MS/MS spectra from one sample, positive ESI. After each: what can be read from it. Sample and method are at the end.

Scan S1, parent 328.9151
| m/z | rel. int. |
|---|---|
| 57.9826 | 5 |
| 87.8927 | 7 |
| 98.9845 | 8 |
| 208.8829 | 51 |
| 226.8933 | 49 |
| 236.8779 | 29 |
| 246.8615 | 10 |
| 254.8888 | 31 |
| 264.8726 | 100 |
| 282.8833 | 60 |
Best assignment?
Likely inorganic or metal-containing ion. It comes off at 9.1 min.

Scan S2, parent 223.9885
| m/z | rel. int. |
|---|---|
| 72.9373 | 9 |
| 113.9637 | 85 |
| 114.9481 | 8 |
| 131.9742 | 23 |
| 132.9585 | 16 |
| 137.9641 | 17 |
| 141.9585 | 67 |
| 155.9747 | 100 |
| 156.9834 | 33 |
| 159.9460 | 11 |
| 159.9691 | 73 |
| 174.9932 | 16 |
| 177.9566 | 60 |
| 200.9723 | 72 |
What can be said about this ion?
Likely inorganic or metal-containing ion. It comes off at 9.1 min.

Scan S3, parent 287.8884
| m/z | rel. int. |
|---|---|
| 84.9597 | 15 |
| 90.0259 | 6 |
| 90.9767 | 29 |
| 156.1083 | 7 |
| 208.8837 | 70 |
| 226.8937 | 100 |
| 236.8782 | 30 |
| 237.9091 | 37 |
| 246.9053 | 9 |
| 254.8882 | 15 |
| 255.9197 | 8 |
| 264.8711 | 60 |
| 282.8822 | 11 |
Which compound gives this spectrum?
Likely inorganic or metal-containing ion. It comes off at 8.9 min.

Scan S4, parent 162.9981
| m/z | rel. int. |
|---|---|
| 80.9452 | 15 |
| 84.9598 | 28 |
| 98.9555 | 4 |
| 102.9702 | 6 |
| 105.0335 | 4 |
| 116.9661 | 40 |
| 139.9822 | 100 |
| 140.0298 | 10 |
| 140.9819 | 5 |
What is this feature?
Likely inorganic or metal-containing ion. This scan alone may not settle the call. It comes off at 9.1 min.

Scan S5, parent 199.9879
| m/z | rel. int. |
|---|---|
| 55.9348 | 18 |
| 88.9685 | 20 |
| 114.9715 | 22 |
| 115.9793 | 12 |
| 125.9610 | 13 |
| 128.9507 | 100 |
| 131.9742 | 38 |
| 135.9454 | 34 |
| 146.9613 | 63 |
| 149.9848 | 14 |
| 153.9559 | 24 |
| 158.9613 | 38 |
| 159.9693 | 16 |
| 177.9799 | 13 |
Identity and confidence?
Likely inorganic or metal-containing ion. It comes off at 9.1 min.

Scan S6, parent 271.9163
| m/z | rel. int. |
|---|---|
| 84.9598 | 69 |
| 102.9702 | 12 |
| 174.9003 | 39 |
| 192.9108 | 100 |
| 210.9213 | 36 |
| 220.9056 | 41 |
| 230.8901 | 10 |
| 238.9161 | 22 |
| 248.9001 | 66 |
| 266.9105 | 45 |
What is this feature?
Likely inorganic or metal-containing ion. It comes off at 8.8 min.

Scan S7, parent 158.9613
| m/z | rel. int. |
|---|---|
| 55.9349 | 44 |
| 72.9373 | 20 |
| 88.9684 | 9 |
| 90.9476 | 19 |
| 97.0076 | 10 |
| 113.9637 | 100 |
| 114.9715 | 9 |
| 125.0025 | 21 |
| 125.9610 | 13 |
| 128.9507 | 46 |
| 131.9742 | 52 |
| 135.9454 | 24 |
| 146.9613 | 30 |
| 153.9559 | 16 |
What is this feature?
Likely inorganic or metal-containing ion. It comes off at 9.0 min.

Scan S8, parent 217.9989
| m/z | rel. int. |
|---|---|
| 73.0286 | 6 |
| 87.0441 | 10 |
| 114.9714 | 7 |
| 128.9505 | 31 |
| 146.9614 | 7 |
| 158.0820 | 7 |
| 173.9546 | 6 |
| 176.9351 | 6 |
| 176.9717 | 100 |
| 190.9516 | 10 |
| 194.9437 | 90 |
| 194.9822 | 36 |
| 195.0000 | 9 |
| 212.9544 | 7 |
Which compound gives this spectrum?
Likely inorganic or metal-containing ion. It comes off at 8.8 min.

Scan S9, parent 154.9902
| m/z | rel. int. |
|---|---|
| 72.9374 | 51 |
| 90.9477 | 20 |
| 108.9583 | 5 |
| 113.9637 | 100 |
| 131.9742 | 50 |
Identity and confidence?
Likely inorganic or metal-containing ion. It comes off at 8.9 min.

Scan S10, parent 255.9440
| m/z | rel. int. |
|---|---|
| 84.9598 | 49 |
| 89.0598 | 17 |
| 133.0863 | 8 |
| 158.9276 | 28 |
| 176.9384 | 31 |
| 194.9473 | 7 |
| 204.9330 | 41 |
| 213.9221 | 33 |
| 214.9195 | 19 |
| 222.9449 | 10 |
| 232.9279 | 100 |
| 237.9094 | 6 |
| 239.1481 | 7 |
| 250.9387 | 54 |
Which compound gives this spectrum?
Likely inorganic or metal-containing ion. It comes off at 8.9 min.

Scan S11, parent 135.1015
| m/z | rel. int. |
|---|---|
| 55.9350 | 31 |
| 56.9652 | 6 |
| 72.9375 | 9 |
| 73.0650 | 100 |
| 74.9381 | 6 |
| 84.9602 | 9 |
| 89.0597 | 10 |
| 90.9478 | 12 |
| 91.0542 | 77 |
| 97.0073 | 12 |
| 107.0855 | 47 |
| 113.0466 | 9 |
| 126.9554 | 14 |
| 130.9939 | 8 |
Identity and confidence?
Likely formula C6H14O3 ([M+H]+, ion C6H15O3+). It comes off at 9.1 min.

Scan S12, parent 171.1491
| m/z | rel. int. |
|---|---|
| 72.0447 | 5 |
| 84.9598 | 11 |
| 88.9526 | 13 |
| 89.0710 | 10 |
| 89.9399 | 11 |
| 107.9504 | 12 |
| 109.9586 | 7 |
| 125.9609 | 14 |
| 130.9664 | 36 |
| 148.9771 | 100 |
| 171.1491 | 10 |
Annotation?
Ion formula probably C9H19N2O+. Some main peaks are unassigned, so the spectrum may be mixed. It comes off at 9.0 min.

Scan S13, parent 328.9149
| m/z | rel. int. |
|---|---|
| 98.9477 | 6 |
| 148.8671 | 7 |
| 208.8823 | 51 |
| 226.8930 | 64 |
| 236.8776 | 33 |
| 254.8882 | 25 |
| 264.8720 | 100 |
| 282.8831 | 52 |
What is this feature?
Likely inorganic or metal-containing ion. It comes off at 8.9 min.

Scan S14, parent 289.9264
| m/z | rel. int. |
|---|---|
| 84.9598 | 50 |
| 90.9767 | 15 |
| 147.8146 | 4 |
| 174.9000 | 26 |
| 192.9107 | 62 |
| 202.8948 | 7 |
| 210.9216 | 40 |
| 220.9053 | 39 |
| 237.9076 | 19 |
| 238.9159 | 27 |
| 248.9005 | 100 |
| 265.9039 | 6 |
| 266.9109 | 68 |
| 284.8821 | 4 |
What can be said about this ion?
Likely inorganic or metal-containing ion. It comes off at 9.0 min.

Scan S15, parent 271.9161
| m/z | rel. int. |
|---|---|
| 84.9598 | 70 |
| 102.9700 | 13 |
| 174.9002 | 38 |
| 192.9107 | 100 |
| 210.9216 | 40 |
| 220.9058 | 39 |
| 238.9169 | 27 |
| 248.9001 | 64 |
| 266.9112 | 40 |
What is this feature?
Likely inorganic or metal-containing ion. It comes off at 9.1 min.

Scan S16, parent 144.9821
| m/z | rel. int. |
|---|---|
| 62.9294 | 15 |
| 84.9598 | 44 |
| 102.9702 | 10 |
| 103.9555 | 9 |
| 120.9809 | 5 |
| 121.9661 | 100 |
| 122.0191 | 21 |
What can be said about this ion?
Likely inorganic or metal-containing ion. It comes off at 9.1 min.

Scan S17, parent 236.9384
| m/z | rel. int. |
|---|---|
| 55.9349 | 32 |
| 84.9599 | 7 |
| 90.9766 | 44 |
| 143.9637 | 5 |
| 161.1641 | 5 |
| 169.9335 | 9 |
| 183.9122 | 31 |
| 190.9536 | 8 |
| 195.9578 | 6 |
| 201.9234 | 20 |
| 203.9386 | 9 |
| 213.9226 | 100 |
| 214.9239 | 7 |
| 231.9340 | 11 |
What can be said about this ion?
Likely inorganic or metal-containing ion. It comes off at 9.0 min.

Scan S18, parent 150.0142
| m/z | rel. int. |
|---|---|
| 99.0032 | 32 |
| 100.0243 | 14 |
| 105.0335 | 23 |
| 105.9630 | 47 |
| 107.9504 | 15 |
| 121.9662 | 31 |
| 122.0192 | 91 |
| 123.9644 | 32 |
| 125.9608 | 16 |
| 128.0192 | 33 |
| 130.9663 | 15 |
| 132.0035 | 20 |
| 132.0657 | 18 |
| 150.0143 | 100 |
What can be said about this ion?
Mass differences fit H2O to 132.0035, CO to 122.0192. It comes off at 8.9 min.

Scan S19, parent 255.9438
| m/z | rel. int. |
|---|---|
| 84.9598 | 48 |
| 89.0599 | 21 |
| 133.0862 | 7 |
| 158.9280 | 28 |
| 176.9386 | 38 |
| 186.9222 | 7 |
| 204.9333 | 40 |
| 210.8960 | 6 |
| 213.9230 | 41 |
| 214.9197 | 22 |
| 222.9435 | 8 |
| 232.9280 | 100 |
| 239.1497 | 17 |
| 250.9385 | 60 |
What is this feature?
Likely inorganic or metal-containing ion. It comes off at 9.0 min.

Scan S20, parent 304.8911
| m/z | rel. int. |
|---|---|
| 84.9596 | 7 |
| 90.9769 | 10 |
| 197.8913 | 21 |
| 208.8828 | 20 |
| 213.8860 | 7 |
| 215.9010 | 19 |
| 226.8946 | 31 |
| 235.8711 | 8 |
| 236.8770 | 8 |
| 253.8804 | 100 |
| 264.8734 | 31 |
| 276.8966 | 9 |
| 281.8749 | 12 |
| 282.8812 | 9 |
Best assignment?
Likely inorganic or metal-containing ion. It comes off at 8.9 min.

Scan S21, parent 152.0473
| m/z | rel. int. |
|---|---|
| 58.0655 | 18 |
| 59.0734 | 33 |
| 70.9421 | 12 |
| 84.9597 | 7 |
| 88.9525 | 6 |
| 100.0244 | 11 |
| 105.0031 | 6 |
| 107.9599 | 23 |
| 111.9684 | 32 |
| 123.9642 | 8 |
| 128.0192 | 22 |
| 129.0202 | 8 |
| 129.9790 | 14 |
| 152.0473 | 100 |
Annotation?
Ion formula probably C6H11KNO+. Another ion of the same compound would help confirm this. It comes off at 9.1 min.

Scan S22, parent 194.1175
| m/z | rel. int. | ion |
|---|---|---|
| 58.0656 | 15 | C3H8N+ |
| 89.0596 | 5 |  |
| 107.0492 | 3 | C7H7O+ |
| 108.9612 | 3 |  |
| 109.9587 | 15 |  |
| 135.0440 | 50 | C8H7O2+ |
| 136.0476 | 3 |  |
| 153.0271 | 11 |  |
| 153.9483 | 3 |  |
| 169.0220 | 3 |  |
| 170.9739 | 3 |  |
| 171.0379 | 12 |  |
| 171.9590 | 3 |  |
| 194.1176 | 100 | C11H16NO2+ (precursor) |
Best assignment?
Ion formula probably C11H16NO2+. It comes off at 9.1 min.
Possible structures for C11H16NO2 [M]+ (probability): (4-carboxyphenyl)methyl-trimethylazanium, C[N+](C)(C)Cc1ccc(C(=O)O)cc1 0.26; (3-carboxyphenyl)methyl-trimethylazanium, C[N+](C)(C)Cc1cccc(C(=O)O)c1 0.03; other 0.71

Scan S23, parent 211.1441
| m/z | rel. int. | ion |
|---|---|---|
| 70.0655 | 32 | C4H8N+ |
| 80.9479 | 4 |  |
| 82.0265 | 8 |  |
| 84.9602 | 5 |  |
| 86.0965 | 45 | C5H12N+ |
| 88.9527 | 11 |  |
| 98.0599 | 6 | C5H8NO+ |
| 105.0333 | 41 | C7H5O+ |
| 119.9980 | 5 |  |
| 125.9704 | 15 |  |
| 133.1614 | 5 |  |
| 149.0598 | 70 |  |
| 183.1495 | 7 | C10H19N2O+ |
| 211.1443 | 100 | C11H19N2O2+ (precursor) |
Which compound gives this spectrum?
Ion formula C11H19N2O2+; adduct and structure open. Class: Carboxylic acids and derivatives. It comes off at 9.0 min.

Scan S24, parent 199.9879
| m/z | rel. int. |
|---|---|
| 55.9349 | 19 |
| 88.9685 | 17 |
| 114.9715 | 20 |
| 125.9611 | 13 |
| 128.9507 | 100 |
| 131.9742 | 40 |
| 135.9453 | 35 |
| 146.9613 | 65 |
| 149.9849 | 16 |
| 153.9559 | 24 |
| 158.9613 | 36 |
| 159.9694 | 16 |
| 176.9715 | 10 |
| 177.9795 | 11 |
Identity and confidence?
Likely inorganic or metal-containing ion. It comes off at 8.9 min.

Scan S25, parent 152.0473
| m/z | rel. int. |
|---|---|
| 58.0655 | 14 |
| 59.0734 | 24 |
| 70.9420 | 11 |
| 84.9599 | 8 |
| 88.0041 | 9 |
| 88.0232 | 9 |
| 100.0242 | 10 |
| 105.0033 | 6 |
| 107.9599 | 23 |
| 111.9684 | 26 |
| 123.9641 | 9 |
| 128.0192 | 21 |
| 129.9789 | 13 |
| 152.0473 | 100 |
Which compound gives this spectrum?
Ion formula probably C6H11KNO+. Another ion of the same compound would help confirm this. It comes off at 8.8 min.

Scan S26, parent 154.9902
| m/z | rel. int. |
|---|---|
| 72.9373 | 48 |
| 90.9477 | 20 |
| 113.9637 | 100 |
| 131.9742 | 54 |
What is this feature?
Likely inorganic or metal-containing ion. It comes off at 9.1 min.

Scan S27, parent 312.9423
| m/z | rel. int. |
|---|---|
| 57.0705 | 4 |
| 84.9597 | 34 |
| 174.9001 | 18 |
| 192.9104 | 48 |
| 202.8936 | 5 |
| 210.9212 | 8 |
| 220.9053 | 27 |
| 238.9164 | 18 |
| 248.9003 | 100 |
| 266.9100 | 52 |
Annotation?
Likely inorganic or metal-containing ion. It comes off at 8.9 min.

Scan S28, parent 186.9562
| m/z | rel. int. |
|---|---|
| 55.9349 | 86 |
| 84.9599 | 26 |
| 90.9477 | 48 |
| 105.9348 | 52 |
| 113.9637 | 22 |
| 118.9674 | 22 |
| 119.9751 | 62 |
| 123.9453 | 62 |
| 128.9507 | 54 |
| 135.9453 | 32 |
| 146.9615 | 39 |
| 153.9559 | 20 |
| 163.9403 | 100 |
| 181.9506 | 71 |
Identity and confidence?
Likely inorganic or metal-containing ion. It comes off at 9.1 min.

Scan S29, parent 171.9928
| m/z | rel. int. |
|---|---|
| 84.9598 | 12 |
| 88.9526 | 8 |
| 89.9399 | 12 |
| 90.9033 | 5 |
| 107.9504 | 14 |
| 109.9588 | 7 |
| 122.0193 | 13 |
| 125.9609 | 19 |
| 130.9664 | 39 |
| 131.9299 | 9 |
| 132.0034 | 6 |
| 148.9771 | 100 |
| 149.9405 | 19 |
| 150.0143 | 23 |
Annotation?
Likely inorganic or metal-containing ion. This scan alone may not settle the call. It comes off at 9.1 min.

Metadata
Mass spectrometer: Q Exactive
Run details: run type: blank
Dataset: SEED - Fpr1
Tags: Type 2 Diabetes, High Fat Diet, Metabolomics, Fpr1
